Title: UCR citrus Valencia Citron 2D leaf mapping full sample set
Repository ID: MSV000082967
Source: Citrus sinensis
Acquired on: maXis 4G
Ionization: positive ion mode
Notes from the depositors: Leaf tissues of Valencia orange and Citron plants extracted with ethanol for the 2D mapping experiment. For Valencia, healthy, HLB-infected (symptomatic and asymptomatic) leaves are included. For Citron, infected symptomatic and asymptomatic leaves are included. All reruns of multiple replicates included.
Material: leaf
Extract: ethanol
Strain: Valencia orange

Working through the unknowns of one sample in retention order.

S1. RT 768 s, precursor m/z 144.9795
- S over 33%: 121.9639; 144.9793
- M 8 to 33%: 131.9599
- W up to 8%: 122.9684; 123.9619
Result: Reads as inorganic or metal-containing ion. A better scan would help confirm this. Estimated probability 0.58.

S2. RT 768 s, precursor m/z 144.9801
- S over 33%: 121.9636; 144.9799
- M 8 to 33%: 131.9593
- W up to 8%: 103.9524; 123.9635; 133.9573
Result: Reads as inorganic or metal-containing ion. A better scan would help confirm this. Estimated probability 0.51.

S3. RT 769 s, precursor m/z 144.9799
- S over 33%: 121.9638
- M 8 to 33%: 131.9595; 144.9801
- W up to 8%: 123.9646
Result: Reads as inorganic or metal-containing ion. A better scan would help confirm this. Estimated probability 0.52.

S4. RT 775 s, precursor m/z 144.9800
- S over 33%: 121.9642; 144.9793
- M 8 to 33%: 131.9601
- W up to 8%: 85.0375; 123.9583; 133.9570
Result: Reads as inorganic or metal-containing ion. A better scan would help confirm this. Estimated probability 0.50.

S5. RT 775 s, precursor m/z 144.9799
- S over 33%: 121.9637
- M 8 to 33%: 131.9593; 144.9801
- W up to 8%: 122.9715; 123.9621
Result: Reads as inorganic or metal-containing ion. A better scan would help confirm this. Estimated probability 0.57.

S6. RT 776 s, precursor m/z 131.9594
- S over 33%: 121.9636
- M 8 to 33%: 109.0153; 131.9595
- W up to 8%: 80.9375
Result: Reads as inorganic or metal-containing ion. A better scan would help confirm this. Estimated probability 0.76.

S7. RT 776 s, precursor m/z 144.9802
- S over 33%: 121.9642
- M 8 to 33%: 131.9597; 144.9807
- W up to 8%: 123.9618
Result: Reads as inorganic or metal-containing ion. A better scan would help confirm this. Estimated probability 0.52.

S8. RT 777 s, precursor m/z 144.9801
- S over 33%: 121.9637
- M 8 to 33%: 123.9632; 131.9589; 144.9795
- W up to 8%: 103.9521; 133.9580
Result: Reads as inorganic or metal-containing ion. A better scan would help confirm this. Estimated probability 0.50.

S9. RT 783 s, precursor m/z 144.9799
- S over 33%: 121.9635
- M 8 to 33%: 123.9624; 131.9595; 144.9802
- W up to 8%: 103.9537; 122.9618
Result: Reads as inorganic or metal-containing ion. A better scan would help confirm this. Estimated probability 0.59.

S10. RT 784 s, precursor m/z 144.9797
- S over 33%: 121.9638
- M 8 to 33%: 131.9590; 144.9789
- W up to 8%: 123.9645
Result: Reads as inorganic or metal-containing ion. A better scan would help confirm this. Estimated probability 0.63.

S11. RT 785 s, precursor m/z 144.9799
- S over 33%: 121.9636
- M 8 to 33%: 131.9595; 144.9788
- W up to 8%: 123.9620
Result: Reads as inorganic or metal-containing ion. A better scan would help confirm this. Estimated probability 0.56.

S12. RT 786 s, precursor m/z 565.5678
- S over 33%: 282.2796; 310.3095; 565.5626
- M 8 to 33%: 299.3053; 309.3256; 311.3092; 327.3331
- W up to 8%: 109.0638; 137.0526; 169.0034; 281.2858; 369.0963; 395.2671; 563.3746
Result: [M+H]+ of C36H72N2O2; probably N-[2-(hexadecanoylamino)ethyl]octadecanamide, CCCCCCCCCCCCCCCCCC(=O)NCCNC(=O)CCCCCCCCCCCCCCC or a near isomer. Likely class: Fatty Acyls. A better scan would help confirm this. Estimated probability 0.74.
Ranked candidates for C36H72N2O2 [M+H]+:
  N-[2-(hexadecanoylamino)ethyl]octadecanamide, CCCCCCCCCCCCCCCCCC(=O)NCCNC(=O)CCCCCCCCCCCCCCC: 0.74
  something else: 0.26
Annotated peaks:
  565.5626: C36H73N2O2+ precursor
  310.3095: C20H40NO+
  309.3256: C20H41N2+
  299.3053: C18H39N2O+
  282.2796: C18H36NO+
  109.0638: C7H9O+

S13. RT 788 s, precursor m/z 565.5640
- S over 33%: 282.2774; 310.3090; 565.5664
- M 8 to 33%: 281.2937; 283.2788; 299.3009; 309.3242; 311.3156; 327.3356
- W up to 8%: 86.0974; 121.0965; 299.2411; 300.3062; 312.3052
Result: [M+H]+ of C36H72N2O2; probably N-[2-(hexadecanoylamino)ethyl]octadecanamide, CCCCCCCCCCCCCCCCCC(=O)NCCNC(=O)CCCCCCCCCCCCCCC or a near isomer. Estimated probability 0.72.
Ranked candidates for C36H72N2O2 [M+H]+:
  N-[2-(hexadecanoylamino)ethyl]octadecanamide, CCCCCCCCCCCCCCCCCC(=O)NCCNC(=O)CCCCCCCCCCCCCCC: 0.72
  something else: 0.28
Annotated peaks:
  565.5664: C36H73N2O2+ precursor
  327.3356: C20H43N2O+
  310.3090: C20H40NO+
  309.3242: C20H41N2+
  282.2774: C18H36NO+
  281.2937: C18H37N2+
  121.0965: C4H13N2O2+

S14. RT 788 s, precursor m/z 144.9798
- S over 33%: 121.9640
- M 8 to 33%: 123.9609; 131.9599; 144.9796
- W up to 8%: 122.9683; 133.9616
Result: Reads as inorganic or metal-containing ion. A better scan would help confirm this. Estimated probability 0.61.

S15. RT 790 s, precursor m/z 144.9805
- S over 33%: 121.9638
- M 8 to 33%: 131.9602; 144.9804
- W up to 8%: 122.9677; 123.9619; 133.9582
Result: Reads as inorganic or metal-containing ion. A better scan would help confirm this. Estimated probability 0.75.

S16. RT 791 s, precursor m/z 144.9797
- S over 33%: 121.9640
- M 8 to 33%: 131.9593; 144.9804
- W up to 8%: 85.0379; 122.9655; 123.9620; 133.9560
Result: Reads as inorganic or metal-containing ion. A better scan would help confirm this. Estimated probability 0.58.

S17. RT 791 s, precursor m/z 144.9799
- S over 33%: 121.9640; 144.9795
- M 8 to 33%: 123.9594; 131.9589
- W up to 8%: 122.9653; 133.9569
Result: Reads as inorganic or metal-containing ion. Estimated probability 0.80.

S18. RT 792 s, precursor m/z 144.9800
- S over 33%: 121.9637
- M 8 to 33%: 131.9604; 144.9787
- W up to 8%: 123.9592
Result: Reads as inorganic or metal-containing ion. Estimated probability 0.80.

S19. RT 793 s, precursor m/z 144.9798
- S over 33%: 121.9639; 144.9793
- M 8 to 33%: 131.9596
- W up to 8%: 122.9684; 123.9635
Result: Reads as inorganic or metal-containing ion. A better scan would help confirm this. Estimated probability 0.65.

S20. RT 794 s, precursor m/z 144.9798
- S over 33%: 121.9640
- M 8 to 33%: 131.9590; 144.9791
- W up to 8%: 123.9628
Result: Reads as inorganic or metal-containing ion. A better scan would help confirm this. Estimated probability 0.51.

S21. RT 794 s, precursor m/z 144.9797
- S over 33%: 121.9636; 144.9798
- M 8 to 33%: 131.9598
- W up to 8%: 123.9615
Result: Reads as inorganic or metal-containing ion. A better scan would help confirm this. Estimated probability 0.64.

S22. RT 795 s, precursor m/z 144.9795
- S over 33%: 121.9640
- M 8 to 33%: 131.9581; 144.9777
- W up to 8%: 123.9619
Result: Reads as inorganic or metal-containing ion. A better scan would help confirm this. Estimated probability 0.58.

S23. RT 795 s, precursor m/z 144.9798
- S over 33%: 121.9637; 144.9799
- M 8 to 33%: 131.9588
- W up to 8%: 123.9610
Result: Reads as inorganic or metal-containing ion. A better scan would help confirm this. Estimated probability 0.59.

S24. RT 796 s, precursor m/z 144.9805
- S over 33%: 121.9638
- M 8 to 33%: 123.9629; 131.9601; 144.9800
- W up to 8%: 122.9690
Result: Reads as inorganic or metal-containing ion. A better scan would help confirm this. Estimated probability 0.64.

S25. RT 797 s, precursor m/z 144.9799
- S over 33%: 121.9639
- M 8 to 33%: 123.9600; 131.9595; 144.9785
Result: Reads as inorganic or metal-containing ion. A better scan would help confirm this. Estimated probability 0.59.

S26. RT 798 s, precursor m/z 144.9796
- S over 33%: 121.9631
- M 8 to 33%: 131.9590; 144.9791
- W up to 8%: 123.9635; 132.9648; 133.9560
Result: Reads as inorganic or metal-containing ion. A better scan would help confirm this. Estimated probability 0.59.

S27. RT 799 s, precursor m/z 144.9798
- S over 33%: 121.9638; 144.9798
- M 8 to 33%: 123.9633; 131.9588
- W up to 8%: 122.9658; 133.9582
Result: Reads as inorganic or metal-containing ion. A better scan would help confirm this. Estimated probability 0.59.

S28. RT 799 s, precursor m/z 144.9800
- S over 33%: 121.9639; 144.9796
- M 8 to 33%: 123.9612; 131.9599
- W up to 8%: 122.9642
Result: Reads as inorganic or metal-containing ion. A better scan would help confirm this. Estimated probability 0.67.

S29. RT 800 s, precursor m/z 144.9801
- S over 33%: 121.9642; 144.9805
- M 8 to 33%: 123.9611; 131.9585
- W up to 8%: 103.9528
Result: Reads as inorganic or metal-containing ion. A better scan would help confirm this. Estimated probability 0.70.
